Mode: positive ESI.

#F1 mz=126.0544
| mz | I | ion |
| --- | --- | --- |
| 53.038 | 26 | C4H5+ |
| 55.054 | 9 | C4H7+ |
| 56.049 | 23 | C3H6N+ |
| 56.964 | 91 |  |
| 57.033 | 9 | C3H5O+ |
| 61.039 | 8 |  |
| 70.065 | 31 | C4H8N+ |
| 75.009 | 10 |  |
| 80.049 | 100 | C5H6N+ |
| 81.033 | 8 | C5H5O+ |
| 83.006 | 9 |  |
| 84.014 | 41 |  |
| 84.044 | 18 | C4H6NO+ |
| 93.020 | 17 | C5H3NO+• |
| 98.059 | 23 | C5H8NO+ |
| 98.975 | 9 |  |
| 108.043 | 42 | C6H6NO+ |
| 126.054 | 53 | precursor |
Assignment: Likely formula C6H7NO2 ([M+H]+, ion C6H8NO2+). Confidence 0.72. Elutes at 1.1 min.
Chance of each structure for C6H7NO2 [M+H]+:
4-Aminocatechol, Nc1ccc(O)c(O)c1, p=0.11
4-iminocyclohexa-1,5-diene-1,3-diol, N=C1C=CC(O)=CC1O, p=0.04
3-aminobenzene-1,2-diol, Nc1cccc(O)c1O, p=0.03
other, p=0.82

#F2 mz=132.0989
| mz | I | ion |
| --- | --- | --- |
| 51.936 | 4 |  |
| 56.964 | 3 |  |
| 57.025 | 3 |  |
| 58.065 | 19 | C3H8N+ |
| 59.072 | 16 |  |
| 86.096 | 11 | C5H12N+ |
| 87.054 | 9 |  |
| 90.054 | 100 | C3H8NO2+ |
| 132.101 | 9 | precursor |
Assignment: Likely formula C6H13NO2 ([M+H]+, ion C6H14NO2+). Confidence 0.86. Elutes at 1.2 min.

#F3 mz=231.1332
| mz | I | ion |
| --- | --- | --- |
| 56.964 | 15 |  |
| 70.065 | 100 | C4H8N+ pyrrolinium (proline/pyrrolidine immonium) |
| 84.080 | 18 | C5H10N+ |
| 84.959 | 7 |  |
| 86.096 | 5 | C5H12N+ |
| 91.033 | 5 |  |
| 98.975 | 16 |  |
| 105.069 | 7 | C8H9+ |
| 116.070 | 77 | C5H10NO2+ |
| 116.985 | 7 |  |
| 124.990 | 13 |  |
| 128.106 | 13 | C7H14NO+ |
| 129.069 | 8 |  |
| 131.001 | 6 |  |
| 133.100 | 9 |  |
| 143.001 | 13 |  |
| 147.013 | 7 |  |
| 161.010 | 9 |  |
Assignment: Likely Proline, O=C(O)C1CCCN1 (C5H9NO2, [2M+H]+). Likely class: Carboxylic acids and derivatives. This ion alone may not settle the call. Confidence 0.80. Elutes at 1.2 min.

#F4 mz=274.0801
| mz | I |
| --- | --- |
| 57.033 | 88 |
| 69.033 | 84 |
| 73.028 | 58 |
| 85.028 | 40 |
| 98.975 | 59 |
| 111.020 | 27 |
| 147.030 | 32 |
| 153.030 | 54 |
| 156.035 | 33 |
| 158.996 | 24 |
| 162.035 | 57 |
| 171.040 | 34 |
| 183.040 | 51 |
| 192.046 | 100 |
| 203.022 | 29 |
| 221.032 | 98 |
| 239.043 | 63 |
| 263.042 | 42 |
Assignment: Neutral losses: H2O + NH3 to 239.043. Small ions: 85.028 C4H5O2+, 73.028 C3H5O2+, 69.033 C4H5O+, 57.033 C3H5O+. Elutes at 1.2 min.

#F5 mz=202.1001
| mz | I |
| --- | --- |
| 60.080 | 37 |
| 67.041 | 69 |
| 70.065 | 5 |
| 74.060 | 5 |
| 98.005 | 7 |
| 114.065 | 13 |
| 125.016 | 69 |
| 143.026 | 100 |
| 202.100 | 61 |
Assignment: Tentative formulas, best first: C8H16N3OS+ (100% of fragment height). Top candidate: [M+H]+ of C8H15N3OS. Assuming C8H16N3OS+: main product ions: 143.026 C5H7N2OS+, 125.016 C5H5N2S+, 114.065 C4H8N3O+, 98.005 C4H4NS+, 74.060 C3H8NO+, 70.065 C4H8N+, 60.080 C3H10N+. Neutral losses: C3H9N to 143.026. Elutes at 1.3 min.

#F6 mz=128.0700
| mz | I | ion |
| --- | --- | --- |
| 55.054 | 5 | C4H7+ |
| 56.049 | 12 | C3H6N+ |
| 70.065 | 25 | C4H8N+ |
| 71.049 | 3 |  |
| 84.044 | 39 | C4H6NO+ |
| 84.080 | 100 | C5H10N+ |
| 85.083 | 5 |  |
Assignment: Tentative composition C6H10NO2+. Confidence 0.78. Elutes at 1.4 min.

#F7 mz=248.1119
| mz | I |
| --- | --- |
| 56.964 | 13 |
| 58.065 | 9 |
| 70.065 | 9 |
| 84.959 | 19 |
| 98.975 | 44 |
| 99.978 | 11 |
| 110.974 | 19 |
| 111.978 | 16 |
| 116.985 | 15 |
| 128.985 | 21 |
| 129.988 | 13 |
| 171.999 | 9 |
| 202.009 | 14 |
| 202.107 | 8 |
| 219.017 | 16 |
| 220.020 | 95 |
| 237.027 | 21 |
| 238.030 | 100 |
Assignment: Tentative composition C10H18NO6+. Some main peaks are unassigned, so the spectrum may be mixed. Elutes at 1.4 min.

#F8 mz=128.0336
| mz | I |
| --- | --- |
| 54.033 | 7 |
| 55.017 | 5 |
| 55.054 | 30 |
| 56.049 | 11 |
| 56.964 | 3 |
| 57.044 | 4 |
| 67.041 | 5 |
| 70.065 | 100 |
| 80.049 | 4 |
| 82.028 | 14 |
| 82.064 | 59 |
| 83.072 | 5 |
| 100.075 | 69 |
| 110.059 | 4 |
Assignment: Tentative composition C5H6NO3+. The call may need more than this one scan. Some main peaks are unassigned, so the spectrum may be mixed. Elutes at 1.4 min.

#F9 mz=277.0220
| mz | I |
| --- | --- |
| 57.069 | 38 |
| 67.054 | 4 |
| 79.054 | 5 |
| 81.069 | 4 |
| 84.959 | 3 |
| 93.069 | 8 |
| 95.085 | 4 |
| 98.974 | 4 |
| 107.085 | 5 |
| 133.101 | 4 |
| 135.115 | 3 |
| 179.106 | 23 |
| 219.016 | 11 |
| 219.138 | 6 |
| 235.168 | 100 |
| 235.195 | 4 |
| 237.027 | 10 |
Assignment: Small ions: 57.069 C4H9+. Elutes at 1.4 min.

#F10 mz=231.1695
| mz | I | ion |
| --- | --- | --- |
| 55.054 | 7 | C4H7+ |
| 56.964 | 6 |  |
| 60.044 | 10 | C2H6NO+ |
| 60.080 | 22 | C3H10N+ protonated trimethylamine |
| 67.054 | 8 | C5H7+ |
| 69.069 | 7 | C5H9+ |
| 70.064 | 4 | C4H8N+ |
| 72.080 | 13 | C4H10N+ |
| 84.080 | 65 | C5H10N+ |
| 84.959 | 10 |  |
| 85.064 | 7 | C5H9O+ |
| 86.096 | 11 | C5H12N+ |
| 105.069 | 4 | C8H9+ |
| 126.090 | 18 | C7H12NO+ |
| 130.085 | 35 | C6H12NO2+ |
| 172.096 | 6 | C8H14NO3+ from *CCCCC(NC(C)=O)C(=O)O |
| 189.159 | 4 | C9H21N2O2+ |
| 231.169 | 100 | precursor |
Assignment: Likely (5-acetamido-5-carboxypentyl)-trimethylazanium, CC(=O)NC(CCCC[N+](C)(C)C)C(=O)O (C11H23N2O3, [M]+). Likely class: Carboxylic acids and derivatives. Confidence 0.73. Elutes at 1.5 min.
Chance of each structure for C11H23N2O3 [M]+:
(5-acetamido-5-carboxypentyl)-trimethylazanium, CC(=O)NC(CCCC[N+](C)(C)C)C(=O)O, p=0.73
other, p=0.27

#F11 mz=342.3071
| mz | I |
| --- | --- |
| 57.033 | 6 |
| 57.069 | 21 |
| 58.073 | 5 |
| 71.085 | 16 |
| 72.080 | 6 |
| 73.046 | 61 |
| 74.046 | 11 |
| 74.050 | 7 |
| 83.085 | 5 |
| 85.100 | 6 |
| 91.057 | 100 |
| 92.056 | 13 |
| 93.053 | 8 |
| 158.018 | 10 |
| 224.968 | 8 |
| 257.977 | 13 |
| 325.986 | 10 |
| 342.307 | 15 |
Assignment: The ion is C21H41O3+. The selected precursor is its M+1 isotope peak. Elutes at 1.5 min.

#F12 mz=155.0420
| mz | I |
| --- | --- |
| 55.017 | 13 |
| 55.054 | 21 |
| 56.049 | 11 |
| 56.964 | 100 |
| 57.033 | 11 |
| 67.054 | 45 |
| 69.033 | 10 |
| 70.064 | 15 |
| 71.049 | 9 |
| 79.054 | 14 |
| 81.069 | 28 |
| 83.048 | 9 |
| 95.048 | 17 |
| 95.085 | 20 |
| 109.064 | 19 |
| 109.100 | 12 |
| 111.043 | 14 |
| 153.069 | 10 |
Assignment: Small ions: 57.033 C3H5O+, 56.049 C3H6N+, 55.017 C3H3O+. Elutes at 1.6 min.

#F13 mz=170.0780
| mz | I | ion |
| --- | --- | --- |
| 55.934 | 22 |  |
| 56.964 | 13 |  |
| 65.038 | 6 | C5H5+ |
| 70.065 | 9 | C4H8N+ |
| 79.054 | 5 | C6H7+ |
| 80.049 | 5 | C5H6N+ |
| 92.049 | 54 | C6H6N+ |
| 93.057 | 100 | C6H7N+• |
| 96.080 | 8 | C6H10N+ |
| 98.060 | 5 | C5H8NO+ |
| 98.974 | 7 |  |
| 110.059 | 7 | C6H8NO+ |
| 124.075 | 10 | C7H10NO+ |
| 124.112 | 6 |  |
| 134.059 | 5 | C8H8NO+ |
| 142.085 | 6 | C7H12NO2+ |
| 153.069 | 7 |  |
| 170.080 | 20 | precursor |
Assignment: Likely formula C8H11NO3 ([M+H]+, ion C8H12NO3+). Confidence 0.85. Elutes at 1.6 min.

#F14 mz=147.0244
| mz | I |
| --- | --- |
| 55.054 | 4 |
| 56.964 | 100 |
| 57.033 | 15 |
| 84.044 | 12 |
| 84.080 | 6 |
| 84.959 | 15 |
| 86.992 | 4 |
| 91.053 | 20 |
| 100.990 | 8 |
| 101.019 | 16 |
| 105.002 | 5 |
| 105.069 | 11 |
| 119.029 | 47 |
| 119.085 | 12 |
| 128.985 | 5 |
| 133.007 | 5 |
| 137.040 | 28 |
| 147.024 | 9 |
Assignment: Neutral losses: CO to 119.029, CH2O2 to 101.019. Elutes at 1.7 min.

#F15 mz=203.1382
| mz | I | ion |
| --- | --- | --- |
| 56.964 | 6 |  |
| 58.065 | 4 | C3H8N+ |
| 72.044 | 16 | C3H6NO+ |
| 72.080 | 9 | C4H10N+ |
| 84.080 | 22 | C5H10N+ |
| 98.975 | 5 |  |
| 100.075 | 100 | C5H10NO+ |
| 114.090 | 23 | C6H12NO+ |
| 116.985 | 3 |  |
| 126.090 | 10 | C7H12NO+ |
| 143.117 | 16 | C7H15N2O+ |
| 155.044 | 3 |  |
| 160.025 | 3 |  |
| 169.030 | 4 |  |
| 203.139 | 10 | precursor |
Assignment: The ion is C9H19N2O3+. Likely class: Carboxylic acids and derivatives. This scan alone may not settle the call. Confidence 0.98. Elutes at 1.7 min.

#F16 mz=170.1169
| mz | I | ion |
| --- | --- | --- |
| 56.049 | 7 | C3H6N+ |
| 56.964 | 15 |  |
| 70.039 | 10 |  |
| 70.065 | 42 | C4H8N+ |
| 82.064 | 21 | C5H8N+ |
| 92.049 | 32 | C6H6N+ |
| 93.057 | 64 | C6H7N+• |
| 96.019 | 7 |  |
| 96.080 | 12 | C6H10N+ |
| 97.088 | 14 |  |
| 99.054 | 10 |  |
| 100.058 | 11 |  |
| 124.075 | 8 | C7H10NO+ |
| 127.032 | 7 |  |
| 141.040 | 8 |  |
| 142.043 | 16 |  |
| 153.011 | 9 |  |
| 170.117 | 100 | precursor |
Assignment: Likely formula C9H15NO2 ([M+H]+, ion C9H16NO2+). Confidence 0.90. Elutes at 1.8 min.

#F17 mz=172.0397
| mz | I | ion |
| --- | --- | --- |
| 55.054 | 5 | C4H7+ |
| 56.964 | 5 |  |
| 58.065 | 11 | C3H8N+ |
| 68.049 | 87 | C4H6N+ |
| 70.065 | 3 |  |
| 72.080 | 9 | C4H10N+ |
| 84.044 | 4 |  |
| 84.080 | 3 |  |
| 98.096 | 5 |  |
| 112.075 | 4 |  |
| 114.054 | 100 | C5H8NO2+ |
| 126.091 | 7 |  |
| 172.042 | 7 |  |
Assignment: Likely Methionine, CSCCC(N)C(=O)O (C5H11NO2S, [M+Na]+). Likely class: Carboxylic acids and derivatives. This ion alone may not settle the call. Confidence 0.86. Elutes at 1.8 min.

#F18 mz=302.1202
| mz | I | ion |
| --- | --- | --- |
| 56.965 | 5 |  |
| 84.959 | 4 |  |
| 110.046 | 3 |  |
| 125.034 | 12 |  |
| 126.054 | 100 | C6H8NO2+ |
| 127.006 | 7 |  |
| 140.001 | 11 |  |
| 145.016 | 10 |  |
| 153.029 | 13 |  |
| 158.011 | 5 |  |
| 163.027 | 6 |  |
| 173.012 | 10 |  |
| 186.007 | 13 |  |
| 191.022 | 8 |  |
| 204.017 | 9 |  |
Assignment: Likely formula C11H21NO7 ([M+Na]+, ion C11H21NNaO7+). This scan alone may not settle the call. Confidence 0.84. Elutes at 1.8 min.
Chance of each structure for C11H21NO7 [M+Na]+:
CC(C)C(NC(C=O)C(O)C(O)C(O)CO)C(=O)O, p=0.11
N-(1-deoxy-fructopyranos-1-yl)-valine betaine, CC(C)C(NCC1(O)OCC(O)C(O)C1O)C(=O)O, p=0.04
other, p=0.85

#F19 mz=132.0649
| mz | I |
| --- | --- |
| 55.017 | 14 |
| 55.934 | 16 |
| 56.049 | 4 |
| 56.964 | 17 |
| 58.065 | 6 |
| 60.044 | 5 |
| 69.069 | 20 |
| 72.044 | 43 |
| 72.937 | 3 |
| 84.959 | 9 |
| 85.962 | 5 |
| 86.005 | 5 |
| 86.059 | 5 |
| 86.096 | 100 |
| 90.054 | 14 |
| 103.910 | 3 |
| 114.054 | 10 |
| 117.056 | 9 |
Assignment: Likely formula C5H9NO3 ([M+H]+, ion C5H10NO3+). Some main peaks are unassigned, so the spectrum may be mixed. Elutes at 1.9 min.

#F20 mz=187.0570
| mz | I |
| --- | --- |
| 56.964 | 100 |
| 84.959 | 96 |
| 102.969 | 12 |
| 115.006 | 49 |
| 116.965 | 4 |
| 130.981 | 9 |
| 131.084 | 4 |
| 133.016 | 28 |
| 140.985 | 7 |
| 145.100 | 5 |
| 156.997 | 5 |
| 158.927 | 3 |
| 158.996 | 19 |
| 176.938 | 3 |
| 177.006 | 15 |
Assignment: Likely calcium adduct ion: CaC6H15N2S+. Confidence 0.51. Elutes at 2.0 min.

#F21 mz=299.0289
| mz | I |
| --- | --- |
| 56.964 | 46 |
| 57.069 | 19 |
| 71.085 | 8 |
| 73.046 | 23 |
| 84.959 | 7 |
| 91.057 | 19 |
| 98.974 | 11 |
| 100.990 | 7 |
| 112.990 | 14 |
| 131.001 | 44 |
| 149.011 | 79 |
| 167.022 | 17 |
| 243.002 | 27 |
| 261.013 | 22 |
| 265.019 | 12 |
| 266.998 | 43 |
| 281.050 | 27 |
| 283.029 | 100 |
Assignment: Small ions: 71.085 C5H11+, 57.069 C4H9+. Elutes at 2.2 min.

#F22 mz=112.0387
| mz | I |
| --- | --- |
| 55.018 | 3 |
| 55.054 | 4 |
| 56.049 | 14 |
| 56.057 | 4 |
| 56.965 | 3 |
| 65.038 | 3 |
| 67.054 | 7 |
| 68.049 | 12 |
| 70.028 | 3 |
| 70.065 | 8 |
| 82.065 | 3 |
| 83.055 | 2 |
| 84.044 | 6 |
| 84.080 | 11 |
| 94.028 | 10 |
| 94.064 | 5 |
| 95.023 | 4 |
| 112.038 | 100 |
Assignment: Likely formula C5H5NO2 ([M+H]+, ion C5H6NO2+). Elutes at 2.2 min.

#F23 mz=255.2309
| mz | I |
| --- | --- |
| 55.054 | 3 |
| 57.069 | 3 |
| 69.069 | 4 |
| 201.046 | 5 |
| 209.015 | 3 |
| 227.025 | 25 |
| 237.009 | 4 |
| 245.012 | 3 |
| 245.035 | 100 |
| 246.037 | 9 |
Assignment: Tentative composition C16H31O2+. This ion alone may not settle the call. Some main peaks are unassigned, so the spectrum may be mixed. Elutes at 2.4 min.

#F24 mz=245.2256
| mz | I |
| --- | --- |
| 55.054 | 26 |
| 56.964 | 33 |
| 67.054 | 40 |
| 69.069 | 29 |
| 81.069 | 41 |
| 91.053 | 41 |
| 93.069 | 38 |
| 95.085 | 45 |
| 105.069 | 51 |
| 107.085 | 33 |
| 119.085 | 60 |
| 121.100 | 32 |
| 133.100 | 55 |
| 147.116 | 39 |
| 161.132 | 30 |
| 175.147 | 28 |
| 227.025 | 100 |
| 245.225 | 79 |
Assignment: Small ions: 161.132 C12H17+, 147.116 C11H15+, 133.100 C10H13+, 121.100 C9H13+, 119.085 C9H11+, 107.085 C8H11+, 105.069 C8H9+, 95.085 C7H11+, 93.069 C7H9+, 91.053 C7H7+, 81.069 C6H9+, 69.069 C5H9+, 67.054 C5H7+, 55.054 C4H7+. Possible markers: 91.053 (benzyl or tropylium). Elutes at 2.4 min.

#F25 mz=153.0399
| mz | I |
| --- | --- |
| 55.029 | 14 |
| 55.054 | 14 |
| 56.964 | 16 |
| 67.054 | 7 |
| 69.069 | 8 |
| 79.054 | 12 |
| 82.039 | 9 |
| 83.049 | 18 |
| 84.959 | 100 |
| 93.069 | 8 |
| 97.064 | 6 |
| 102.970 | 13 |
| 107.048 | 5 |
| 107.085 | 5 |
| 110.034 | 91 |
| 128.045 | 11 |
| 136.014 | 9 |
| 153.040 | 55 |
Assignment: Tentative composition C5H5N4O2+. The call may need more than this one scan. Elutes at 2.4 min.

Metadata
Organism or sample type: Homo sapiens
MS platform: Orbitrap Fusion Lumos
Extract: cold ethanol protein precipitation
Group: suite 2 material B
Method: C18 HSS T3, positive mode
Material: plasma (NIST RM 8231 suite)
Project: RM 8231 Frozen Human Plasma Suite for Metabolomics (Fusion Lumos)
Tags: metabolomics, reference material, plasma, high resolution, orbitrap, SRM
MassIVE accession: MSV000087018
